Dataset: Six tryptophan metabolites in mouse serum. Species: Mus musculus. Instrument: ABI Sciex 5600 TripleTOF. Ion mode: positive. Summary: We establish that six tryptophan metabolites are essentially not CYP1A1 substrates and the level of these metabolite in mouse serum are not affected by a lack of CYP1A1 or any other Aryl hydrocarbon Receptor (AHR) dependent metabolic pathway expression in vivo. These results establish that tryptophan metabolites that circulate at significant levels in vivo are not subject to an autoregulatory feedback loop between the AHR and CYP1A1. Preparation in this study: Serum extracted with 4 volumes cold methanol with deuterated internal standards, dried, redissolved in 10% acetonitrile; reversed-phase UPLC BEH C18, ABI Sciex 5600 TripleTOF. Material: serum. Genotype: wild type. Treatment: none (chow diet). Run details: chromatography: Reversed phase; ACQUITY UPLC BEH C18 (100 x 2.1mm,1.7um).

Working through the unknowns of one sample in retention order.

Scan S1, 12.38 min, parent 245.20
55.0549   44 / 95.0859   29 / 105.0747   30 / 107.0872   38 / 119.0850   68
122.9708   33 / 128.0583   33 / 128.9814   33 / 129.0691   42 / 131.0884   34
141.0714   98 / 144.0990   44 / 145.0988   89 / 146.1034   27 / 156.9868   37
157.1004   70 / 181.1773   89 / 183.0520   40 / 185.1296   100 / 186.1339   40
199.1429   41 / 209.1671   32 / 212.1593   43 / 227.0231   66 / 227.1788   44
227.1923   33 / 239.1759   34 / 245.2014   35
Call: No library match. Formula: undetermined. Fragments with one fitting formula: 95.0859 C7H11+.

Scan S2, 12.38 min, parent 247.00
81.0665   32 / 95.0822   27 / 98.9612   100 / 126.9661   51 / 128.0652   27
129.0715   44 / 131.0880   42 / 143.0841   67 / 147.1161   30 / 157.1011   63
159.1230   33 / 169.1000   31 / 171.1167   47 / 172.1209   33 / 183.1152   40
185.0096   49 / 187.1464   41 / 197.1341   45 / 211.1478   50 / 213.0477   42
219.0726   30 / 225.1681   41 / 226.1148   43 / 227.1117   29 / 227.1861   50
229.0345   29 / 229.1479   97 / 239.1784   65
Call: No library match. Formula: undetermined.

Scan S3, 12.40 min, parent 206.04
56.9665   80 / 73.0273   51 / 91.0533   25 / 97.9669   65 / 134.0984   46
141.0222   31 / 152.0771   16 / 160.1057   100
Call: Likely inorganic or metal-containing ion. A better scan would help confirm this. Confidence 0.78.

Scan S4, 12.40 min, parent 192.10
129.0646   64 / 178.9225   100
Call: Likely inorganic or metal-containing ion. A better scan would help confirm this. Confidence 0.78.

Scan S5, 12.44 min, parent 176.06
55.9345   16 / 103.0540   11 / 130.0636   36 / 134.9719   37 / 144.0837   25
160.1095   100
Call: Likely inorganic or metal-containing ion. A better scan would help confirm this. Confidence 0.78.

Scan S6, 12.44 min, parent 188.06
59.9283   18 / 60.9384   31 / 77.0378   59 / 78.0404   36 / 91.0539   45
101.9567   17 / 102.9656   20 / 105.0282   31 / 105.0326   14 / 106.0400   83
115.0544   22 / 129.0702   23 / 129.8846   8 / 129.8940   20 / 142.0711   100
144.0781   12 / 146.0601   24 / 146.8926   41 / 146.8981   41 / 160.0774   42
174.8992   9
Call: Likely inorganic or metal-containing ion. A better scan would help confirm this. Confidence 0.78.

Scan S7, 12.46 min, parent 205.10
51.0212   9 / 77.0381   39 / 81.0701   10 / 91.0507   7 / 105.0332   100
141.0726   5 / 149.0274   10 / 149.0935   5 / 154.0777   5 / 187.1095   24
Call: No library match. Formula: undetermined. Fragments with one fitting formula: 81.0701 C6H9+, 77.0381 C6H5+.

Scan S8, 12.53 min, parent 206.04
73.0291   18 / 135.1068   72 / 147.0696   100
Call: Likely inorganic or metal-containing ion. A better scan would help confirm this. Confidence 0.78.

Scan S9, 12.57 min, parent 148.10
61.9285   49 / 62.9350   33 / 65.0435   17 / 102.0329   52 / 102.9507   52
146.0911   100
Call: Likely inorganic or metal-containing ion. A better scan would help confirm this. Confidence 0.78.

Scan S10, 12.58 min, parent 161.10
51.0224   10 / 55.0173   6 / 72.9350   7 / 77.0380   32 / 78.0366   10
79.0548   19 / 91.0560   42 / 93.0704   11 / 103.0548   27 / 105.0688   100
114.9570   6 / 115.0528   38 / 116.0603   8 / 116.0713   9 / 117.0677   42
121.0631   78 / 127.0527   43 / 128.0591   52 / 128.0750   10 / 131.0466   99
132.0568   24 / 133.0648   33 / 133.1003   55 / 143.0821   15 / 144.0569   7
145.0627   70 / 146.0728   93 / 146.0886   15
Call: Likely inorganic or metal-containing ion. A better scan would help confirm this. Confidence 0.78.

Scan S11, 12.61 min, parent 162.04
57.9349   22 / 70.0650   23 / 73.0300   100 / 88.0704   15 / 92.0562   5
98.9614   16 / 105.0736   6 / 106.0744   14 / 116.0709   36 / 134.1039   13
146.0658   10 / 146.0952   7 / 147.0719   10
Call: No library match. Formula: undetermined.

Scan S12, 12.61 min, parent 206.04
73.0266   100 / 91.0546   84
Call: Likely inorganic or metal-containing ion. A better scan would help confirm this. Confidence 0.78.

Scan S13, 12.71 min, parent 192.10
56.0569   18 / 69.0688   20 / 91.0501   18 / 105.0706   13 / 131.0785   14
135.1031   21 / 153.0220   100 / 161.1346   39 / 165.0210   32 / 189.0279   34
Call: Likely inorganic or metal-containing ion. A better scan would help confirm this. Confidence 0.78.

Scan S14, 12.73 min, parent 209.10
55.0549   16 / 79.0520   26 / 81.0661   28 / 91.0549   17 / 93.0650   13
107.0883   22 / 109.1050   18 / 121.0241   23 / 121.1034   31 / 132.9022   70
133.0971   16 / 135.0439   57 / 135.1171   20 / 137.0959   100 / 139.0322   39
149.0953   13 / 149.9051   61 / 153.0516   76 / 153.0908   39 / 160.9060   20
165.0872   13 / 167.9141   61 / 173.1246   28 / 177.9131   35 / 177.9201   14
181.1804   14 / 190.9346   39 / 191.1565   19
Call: Likely inorganic or metal-containing ion. A better scan would help confirm this. Confidence 0.78.

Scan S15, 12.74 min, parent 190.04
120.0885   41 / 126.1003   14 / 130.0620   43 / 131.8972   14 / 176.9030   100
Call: Likely inorganic or metal-containing ion. A better scan would help confirm this. Confidence 0.78.
